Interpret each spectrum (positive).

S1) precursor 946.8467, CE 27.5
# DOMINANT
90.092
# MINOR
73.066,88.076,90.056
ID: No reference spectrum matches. No formula scored well. By mass alone: 90.092 C4H12NO+, 90.056 C3H8NO2+, 73.066 C4H9O+. It comes off at 1220 s.

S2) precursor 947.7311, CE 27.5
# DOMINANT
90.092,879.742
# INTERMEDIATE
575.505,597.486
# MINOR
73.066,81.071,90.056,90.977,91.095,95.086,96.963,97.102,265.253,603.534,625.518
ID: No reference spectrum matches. No formula scored well. By mass alone: 90.092 C4H12NO+, 73.066 C4H9O+. It comes off at 1222 s.

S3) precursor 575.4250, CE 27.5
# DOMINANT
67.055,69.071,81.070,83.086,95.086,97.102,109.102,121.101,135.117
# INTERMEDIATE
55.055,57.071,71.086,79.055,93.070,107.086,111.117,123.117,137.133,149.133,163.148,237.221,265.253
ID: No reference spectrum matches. Candidate ion formulas, none certain: C42H55O+ (90% of fragment height). If right, neutral C42H54O, [M+H]+. Assuming C42H55O+: fragment formulas: 163.148 C12H19+, 111.117 C8H15+, 109.102 C8H13+, 107.086 C8H11+, 97.102 C7H13+, 95.086 C7H11+, 93.070 C7H9+, 83.086 C6H11+, 81.070 C6H9+, 79.055 C6H7+, 71.086 C5H11+, 69.071 C5H9+, 67.055 C5H7+, 57.071 C4H9+, 55.055 C4H7+. The spectrum may be mixed. It comes off at 1222 s.

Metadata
Source: Homo sapiens
Acquired on: Thermo Q Exactive Orbitrap
Clinical group: healthy
Extract: hexane phase (neutral lipids)
Material: adipose tissue
This injection: extraction phase: HEX; chromatography: Reversed phase; Thermo Accucore C18 (150 x 2.1mm,2.6um); sample source: Gluteal WAT
Data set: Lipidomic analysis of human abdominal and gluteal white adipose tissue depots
